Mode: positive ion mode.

{"spectrum": "S1", "selected_ion_mz": 769.3521, "peaks": [[769.355,100,"precursor"],[229.156,5],[672.304,5,"C36H42N5O8+ loss of C3H8NNaO"],[673.305,3],[509.234,2],[626.301,2],[217.130,2],[398.165,2],[527.285,2],[213.122,2],[244.128,2],[360.198,2],[233.129,2],[245.122,2],[230.113,2],[326.198,2,"C18H24N5O+"],[473.280,2],[226.121,2],[376.191,2],[261.125,1],[627.302,1],[183.154,1]]}
Call: Ion C39H50N6NaO9+, likely [M+Na]+ of C39H50N6O9; structure open. Likely class: Polypeptides. This ion alone may not settle the call. Confidence 0.88. RT = 5.3 min

{"spectrum": "S2", "selected_ion_mz": 301.2488, "peaks": [[130.084,100,"C6H12NO2+"],[129.101,66,"C6H13N2O+"],[84.079,61,"C5H10N+"],[301.253,25],[147.112,19,"C6H15N2O2+"],[238.219,18],[131.080,11,"C5H11N2O2+"],[85.067,10],[155.145,8],[133.095,8],[216.045,7],[134.035,7],[102.097,7],[129.080,7],[94.061,7],[148.119,7],[174.040,6],[283.242,6],[106.072,6],[131.108,5],[103.048,5]]}
Call: [M+H]+ of C16H32N2O3; best candidate, uncertain: Lys-C10:0, CCCCCCCCCC(=O)NC(CCCCN)C(=O)O. Likely class: Carboxylic acids and derivatives. Confidence 0.55. RT = 5.3 min.
Chance of each structure for C16H32N2O3 [M+H]+: Lys-C10:0, CCCCCCCCCC(=O)NC(CCCCN)C(=O)O (0.55); something else (0.45)

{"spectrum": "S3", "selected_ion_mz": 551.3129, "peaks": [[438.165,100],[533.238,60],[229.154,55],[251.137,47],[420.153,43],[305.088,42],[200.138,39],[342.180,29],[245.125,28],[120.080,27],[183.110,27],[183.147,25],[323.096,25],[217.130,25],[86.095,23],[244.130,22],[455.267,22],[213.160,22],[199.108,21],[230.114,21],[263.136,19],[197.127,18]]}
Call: Fragments with one fitting formula: 86.095 C5H12N+. Often a marker: 86.095 (leucine or isoleucine immonium); isomers are possible. RT = 5.4 min

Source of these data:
Species: Staphylococcus aureus
Instrument: impact
Study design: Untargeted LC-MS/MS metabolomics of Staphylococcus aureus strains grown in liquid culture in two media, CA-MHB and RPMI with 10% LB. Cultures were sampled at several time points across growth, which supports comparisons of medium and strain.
Medium: CA-MHB
Time: 5.25 h
Method: positive polarity, MS2
Strain: D592
Dataset: U01 Untargeted tandem-MS-based metabolomics of multiple Staphylococcus aureus strains
